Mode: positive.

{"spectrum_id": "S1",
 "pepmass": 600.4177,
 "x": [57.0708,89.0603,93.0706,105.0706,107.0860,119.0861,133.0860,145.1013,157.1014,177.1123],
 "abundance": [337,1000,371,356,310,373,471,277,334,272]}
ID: Fragments with one fitting formula: 157.1014 C12H13+, 145.1013 C11H13+, 133.0860 C6H13O3+, 119.0861 C9H11+, 107.0860 C8H11+, 89.0603 C4H9O2+. Commonly read as 133.0860 (polyethylene glycol unit), 89.0603 (polyethylene glycol unit), though other structures fit. CE 27.5.

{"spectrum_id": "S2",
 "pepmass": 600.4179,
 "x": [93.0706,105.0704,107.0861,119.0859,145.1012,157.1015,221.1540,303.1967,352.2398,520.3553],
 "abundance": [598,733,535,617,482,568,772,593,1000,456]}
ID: Fragments with one fitting formula: 157.1015 C12H13+, 145.1012 C11H13+, 119.0859 C9H11+, 107.0861 C8H11+, 105.0704 C8H9+. Formula candidates: C36H59NO4P+ (96% of fragment height). CE 27.5.

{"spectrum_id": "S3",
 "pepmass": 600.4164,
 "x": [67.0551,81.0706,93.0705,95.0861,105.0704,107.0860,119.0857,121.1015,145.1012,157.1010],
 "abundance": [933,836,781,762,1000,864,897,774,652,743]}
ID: Fragments with one fitting formula: 157.1010 C12H13+, 145.1012 C11H13+, 121.1015 C9H13+, 119.0857 C9H11+, 107.0860 C8H11+, 105.0704 C8H9+, 95.0861 C7H11+, 93.0705 C7H9+. CE 27.5.

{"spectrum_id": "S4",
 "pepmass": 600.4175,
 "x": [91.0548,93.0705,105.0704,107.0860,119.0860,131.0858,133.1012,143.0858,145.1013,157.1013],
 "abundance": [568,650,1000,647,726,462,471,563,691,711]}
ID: Fragments with one fitting formula: 157.1013 C12H13+, 145.1013 C11H13+, 143.0858 C11H11+, 133.1012 C10H13+, 131.0858 C10H11+, 119.0860 C9H11+, 107.0860 C8H11+, 105.0704 C8H9+, 93.0705 C7H9+, 91.0548 C7H7+. Commonly read as 91.0548 (benzyl or tropylium), though other structures fit. Formula candidates: C36H59NO4P+ (96% of fragment height). CE 27.5.

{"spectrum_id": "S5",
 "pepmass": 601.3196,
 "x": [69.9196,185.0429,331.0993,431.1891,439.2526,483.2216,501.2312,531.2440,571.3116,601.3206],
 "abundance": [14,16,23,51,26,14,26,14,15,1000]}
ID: Unassigned. CE 27.5.

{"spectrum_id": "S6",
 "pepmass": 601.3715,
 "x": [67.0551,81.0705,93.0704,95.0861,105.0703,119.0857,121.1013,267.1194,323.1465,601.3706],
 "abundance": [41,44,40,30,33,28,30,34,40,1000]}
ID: Fragments with one fitting formula: 121.1013 C9H13+, 119.0857 C9H11+, 105.0703 C8H9+, 95.0861 C7H11+, 93.0704 C7H9+, 81.0705 C6H9+. CE 27.5.

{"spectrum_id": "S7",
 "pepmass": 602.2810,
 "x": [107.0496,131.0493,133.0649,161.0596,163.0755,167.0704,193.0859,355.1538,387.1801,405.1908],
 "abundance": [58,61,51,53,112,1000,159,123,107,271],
 "assignment": ["C7H7O+","C9H7O+","C9H9O+","C10H9O2+","C10H11O2+","C9H11O3+","C11H13O3+","","","C22H29O7+"]}
ID: [M+NH4]+ of C28H40O13; a weak lead is COc1cc(CC(CO)C(COC2OC(CO)C(O)C(O)C2O)Cc2cc(OC)c(O)c(OC)c2)cc(OC)c1O or something close to it. Estimated probability 0.51. CE 27.5.
Chance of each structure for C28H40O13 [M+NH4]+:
23% COc1cc(CC(CO)C(COC2OC(CO)C(O)C(O)C2O)Cc2cc(OC)c(O)c(OC)c2)cc(OC)c1O
4% COCC(Cc1cc(OC)c(O)c(OC)c1)C(COC1OC(CO)C(O)C(O)C1O)Cc1cc(O)c(O)c(OC)c1
3% COc1cc(CC(CO)C(CO)Cc2cc(OC)c(OC3OC(CO)C(O)C(O)C3O)c(OC)c2)cc(OC)c1O
70% other

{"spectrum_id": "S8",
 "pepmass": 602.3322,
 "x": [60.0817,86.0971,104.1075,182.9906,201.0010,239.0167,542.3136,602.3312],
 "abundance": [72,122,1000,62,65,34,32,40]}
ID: Fragments with one fitting formula: 104.1075 C5H14NO+. Commonly read as 104.1075 (choline), though other structures fit. Formula candidates: C28H53NNaO9S+ (74% of fragment height). CE 27.5.

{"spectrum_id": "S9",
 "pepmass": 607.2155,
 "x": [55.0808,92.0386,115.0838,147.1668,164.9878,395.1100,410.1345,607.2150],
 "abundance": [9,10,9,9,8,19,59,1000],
 "assignment": ["","","","","","C20H20NaO7+","C21H23NaO7+•","precursor"]}
ID: Likely formula C31H36O11 ([M+Na]+, ion C31H36NaO11+). Estimated probability 0.74. CE 27.5.
Chance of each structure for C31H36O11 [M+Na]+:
28% buddlenol B, COc1cc(C(O)C(CO)Oc2c(OC)cc(C3Oc4c(OC)cc(C=CCO)cc4C3CO)cc2OC)ccc1O
11% Hedyotol C, COc1cc(C(O)C(CO)Oc2c(OC)cc(C3OCC4C(c5ccc(O)c(OC)c5)OCC34)cc2OC)ccc1O
6% Ficusesquilignan A, COc1cc(C(O)C(CO)Oc2ccc(C3OCC4C(c5cc(OC)c(O)c(OC)c5)OCC34)cc2OC)ccc1O
4% COc1ccc(C2OCC3C(c4cc(OC)c(OC(CO)C(O)c5ccc(O)c(OC)c5)c(OC)c4)OCC23)cc1O
4% COc1ccc(C(O)C(CO)Oc2c(OC)cc(C3OCC4C(c5ccc(O)c(OC)c5)OCC34)cc2OC)cc1O
47% other

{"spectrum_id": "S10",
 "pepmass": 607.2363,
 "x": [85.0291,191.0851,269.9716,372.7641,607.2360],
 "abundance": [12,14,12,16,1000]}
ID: Best ion formula, uncertain: C28H40NaO13+. CE 27.5.

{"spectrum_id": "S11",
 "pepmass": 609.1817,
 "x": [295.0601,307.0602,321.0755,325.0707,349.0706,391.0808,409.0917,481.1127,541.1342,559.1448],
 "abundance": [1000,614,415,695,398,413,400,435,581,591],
 "assignment": ["C17H11O5+","C18H11O5+","C19H13O5+","C18H13O6+","","","","C25H21O10+","C27H25O12+","C27H27O13+"]}
ID: [M+H]+ of C28H32O15; a weak lead is COc1c(C2OC(CO)C(O)C(O)C2O)c(O)c2c(=O)cc(-c3ccc(O)cc3)oc2c1C1OC(CO)C(O)C(O)C1O or something close to it. Estimated probability 0.52. CE 27.5.

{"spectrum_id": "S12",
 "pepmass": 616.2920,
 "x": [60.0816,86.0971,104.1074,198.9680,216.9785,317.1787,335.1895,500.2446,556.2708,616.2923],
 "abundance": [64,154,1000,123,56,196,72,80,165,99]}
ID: Neutral losses: C2H4O2 to 556.2708. Fragments with one fitting formula: 104.1074 C5H14NO+, 86.0971 C5H12N+. Commonly read as 104.1074 (choline), 86.0971 (leucine or isoleucine immonium), though other structures fit. CE 27.5.

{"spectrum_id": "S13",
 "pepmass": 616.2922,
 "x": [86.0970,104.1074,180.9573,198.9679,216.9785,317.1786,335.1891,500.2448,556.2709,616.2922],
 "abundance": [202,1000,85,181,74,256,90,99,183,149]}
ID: Neutral losses: C2H4O2 to 556.2709. Fragments with one fitting formula: 104.1074 C5H14NO+, 86.0970 C5H12N+. Commonly read as 104.1074 (choline), 86.0970 (leucine or isoleucine immonium), though other structures fit. CE 27.5.

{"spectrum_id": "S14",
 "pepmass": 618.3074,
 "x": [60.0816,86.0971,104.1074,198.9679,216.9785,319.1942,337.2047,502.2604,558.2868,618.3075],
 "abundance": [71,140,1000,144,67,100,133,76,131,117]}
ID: Neutral losses: C2H4O2 to 558.2868. Fragments with one fitting formula: 104.1074 C5H14NO+, 86.0971 C5H12N+. Commonly read as 104.1074 (choline), though other structures fit. CE 27.5.

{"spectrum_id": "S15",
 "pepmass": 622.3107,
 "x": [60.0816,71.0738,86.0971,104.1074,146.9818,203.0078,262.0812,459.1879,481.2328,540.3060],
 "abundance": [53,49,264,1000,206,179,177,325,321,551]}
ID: Fragments with one fitting formula: 104.1074 C5H14NO+, 86.0971 C5H12N+. Commonly read as 104.1074 (choline), 86.0971 (leucine or isoleucine immonium), though other structures fit. CE 27.5.

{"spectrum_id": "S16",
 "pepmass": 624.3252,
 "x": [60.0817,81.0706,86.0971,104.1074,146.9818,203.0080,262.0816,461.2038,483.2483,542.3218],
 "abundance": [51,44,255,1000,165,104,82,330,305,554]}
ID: Fragments with one fitting formula: 104.1074 C5H14NO+, 86.0971 C5H12N+. Commonly read as 104.1074 (choline), 86.0971 (leucine or isoleucine immonium), though other structures fit. CE 27.5.

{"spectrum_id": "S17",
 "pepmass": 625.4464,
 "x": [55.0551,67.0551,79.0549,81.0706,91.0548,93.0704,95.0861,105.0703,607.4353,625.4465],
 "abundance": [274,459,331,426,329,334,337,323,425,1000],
 "assignment": ["C4H7+","C5H7+","C6H7+","C6H9+","C7H7+","C7H9+","C7H11+","C8H9+","C39H59O5+","precursor"]}
ID: Best ion formula, uncertain: C39H61O6+. Estimated probability 0.81. CE 27.5.

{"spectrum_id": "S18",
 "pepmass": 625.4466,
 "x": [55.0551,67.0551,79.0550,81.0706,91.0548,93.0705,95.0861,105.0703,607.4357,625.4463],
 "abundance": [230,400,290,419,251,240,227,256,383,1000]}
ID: Neutral losses: H2O to 607.4357. Fragments with one fitting formula: 105.0703 C8H9+, 95.0861 C7H11+, 93.0705 C7H9+, 91.0548 C7H7+. Commonly read as 91.0548 (benzyl or tropylium), though other structures fit. CE 27.5.

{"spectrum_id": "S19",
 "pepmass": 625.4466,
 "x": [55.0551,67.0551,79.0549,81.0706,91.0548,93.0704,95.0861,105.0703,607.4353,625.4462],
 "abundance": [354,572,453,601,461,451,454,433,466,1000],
 "assignment": ["C4H7+","C5H7+","C6H7+","C6H9+","C7H7+","C7H9+","C7H11+","C8H9+","C39H59O5+","precursor"]}
ID: Best ion formula, uncertain: C39H61O6+. Estimated probability 0.81. CE 27.5.

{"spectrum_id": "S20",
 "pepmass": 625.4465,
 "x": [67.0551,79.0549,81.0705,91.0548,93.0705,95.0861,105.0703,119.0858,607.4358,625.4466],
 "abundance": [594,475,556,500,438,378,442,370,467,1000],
 "assignment": ["C5H7+","C6H7+","C6H9+","C7H7+","C7H9+","C7H11+","C8H9+","C9H11+","C39H59O5+","precursor"]}
ID: Best ion formula, uncertain: C39H61O6+. Estimated probability 0.81. CE 27.5.

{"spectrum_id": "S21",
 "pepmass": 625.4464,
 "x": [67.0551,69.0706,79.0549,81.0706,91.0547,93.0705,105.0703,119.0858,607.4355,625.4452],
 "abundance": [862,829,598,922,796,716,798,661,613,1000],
 "assignment": ["C5H7+","C5H9+","C6H7+","C6H9+","C7H7+","C7H9+","C8H9+","C9H11+","C39H59O5+","precursor"]}
ID: Best ion formula, uncertain: C39H61O6+. Estimated probability 0.81. CE 27.5.

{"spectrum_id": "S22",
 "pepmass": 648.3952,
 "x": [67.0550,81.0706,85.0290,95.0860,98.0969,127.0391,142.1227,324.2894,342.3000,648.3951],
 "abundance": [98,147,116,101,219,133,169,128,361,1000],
 "assignment": ["C5H7+","C6H9+","C4H5O2+","C7H11+","C6H12N+","C6H7O3+","C8H16NO+","C20H38NO2+","C20H40NO3+","precursor"]}
ID: Best ion formula, uncertain: C32H58NO12+. Estimated probability 0.63. CE 27.5.

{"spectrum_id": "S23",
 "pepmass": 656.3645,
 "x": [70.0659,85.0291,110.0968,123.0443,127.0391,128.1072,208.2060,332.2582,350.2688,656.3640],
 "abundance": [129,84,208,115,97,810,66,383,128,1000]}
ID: Neutral losses: C12H20O10 to 332.2582. Formula candidates: C33H54NO12+ (79% of fragment height). Under C33H54NO12+: fragments: 350.2688 C21H36NO3+, 332.2582 C21H34NO2+, 208.2060 C14H26N+, 128.1072 C7H14NO+, 127.0391 C6H7O3+, 123.0443 C7H7O2+, 110.0968 C7H12N+, 85.0291 C4H5O2+, 70.0659 C4H8N+. CE 27.5.

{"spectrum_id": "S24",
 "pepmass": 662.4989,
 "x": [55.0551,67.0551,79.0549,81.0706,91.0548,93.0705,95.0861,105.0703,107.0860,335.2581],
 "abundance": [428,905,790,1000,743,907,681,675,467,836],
 "assignment": ["C4H7+","C5H7+","C6H7+","C6H9+","C7H7+","C7H9+","C7H11+","C8H9+","C8H11+","C21H35O3+"]}
ID: Best ion formula, uncertain: C39H68NO7+. Estimated probability 0.59. CE 27.5.

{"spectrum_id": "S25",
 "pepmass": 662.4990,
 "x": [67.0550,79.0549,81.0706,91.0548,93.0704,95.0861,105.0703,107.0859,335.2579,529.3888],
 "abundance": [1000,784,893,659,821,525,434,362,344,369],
 "assignment": ["C5H7+","C6H7+","C6H9+","C7H7+","C7H9+","C7H11+","C8H9+","C8H11+","C21H35O3+","C33H53O5+"]}
ID: Best ion formula, uncertain: C39H68NO7+. Estimated probability 0.59. CE 27.5.

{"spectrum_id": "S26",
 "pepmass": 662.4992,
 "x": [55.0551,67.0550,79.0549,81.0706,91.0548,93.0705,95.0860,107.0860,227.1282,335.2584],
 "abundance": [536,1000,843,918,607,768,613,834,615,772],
 "assignment": ["C4H7+","C5H7+","C6H7+","C6H9+","C7H7+","C7H9+","C7H11+","C8H11+","C12H19O4+","C21H35O3+"]}
ID: Best ion formula, uncertain: C39H68NO7+. Estimated probability 0.59. CE 27.5.

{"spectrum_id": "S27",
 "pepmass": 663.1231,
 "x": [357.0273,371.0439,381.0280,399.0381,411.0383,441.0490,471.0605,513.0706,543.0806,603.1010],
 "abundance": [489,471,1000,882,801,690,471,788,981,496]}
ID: Neutral losses: C2H4O2 to 603.1010. CE 27.5.

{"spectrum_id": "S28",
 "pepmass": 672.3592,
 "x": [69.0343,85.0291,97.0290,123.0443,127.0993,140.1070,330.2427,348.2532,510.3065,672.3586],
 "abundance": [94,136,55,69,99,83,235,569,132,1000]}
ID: Neutral losses: C6H10O5 to 510.3065, C12H20O10 to 348.2532. Formula candidates: C33H54NO13+ (81% of fragment height). Under C33H54NO13+: peaks explained: 510.3065 C27H44NO8+, 348.2532 C21H34NO3+, 330.2427 C21H32NO2+, 123.0443 C7H7O2+, 97.0290 C5H5O2+, 85.0291 C4H5O2+, 69.0343 C4H5O+. CE 27.5.

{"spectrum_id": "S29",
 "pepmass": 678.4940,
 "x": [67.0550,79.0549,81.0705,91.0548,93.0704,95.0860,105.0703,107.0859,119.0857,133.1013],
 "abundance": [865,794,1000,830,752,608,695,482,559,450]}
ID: Fragments with one fitting formula: 133.1013 C10H13+, 119.0857 C9H11+, 107.0859 C8H11+, 105.0703 C8H9+, 95.0860 C7H11+, 93.0704 C7H9+, 91.0548 C7H7+. Commonly read as 91.0548 (benzyl or tropylium), though other structures fit. CE 27.5.

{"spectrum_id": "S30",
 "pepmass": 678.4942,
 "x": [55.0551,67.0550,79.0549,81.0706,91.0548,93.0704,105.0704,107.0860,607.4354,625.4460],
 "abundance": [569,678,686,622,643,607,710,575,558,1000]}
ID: Fragments with one fitting formula: 107.0860 C8H11+, 105.0704 C8H9+, 93.0704 C7H9+, 91.0548 C7H7+. Commonly read as 91.0548 (benzyl or tropylium), though other structures fit. CE 27.5.

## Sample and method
Study organism: Pinellia ternata
Mass spectrometer: Q Exactive
Study: Reference metabolome of Pinellia ternata, several tissues, redundant spectra removed
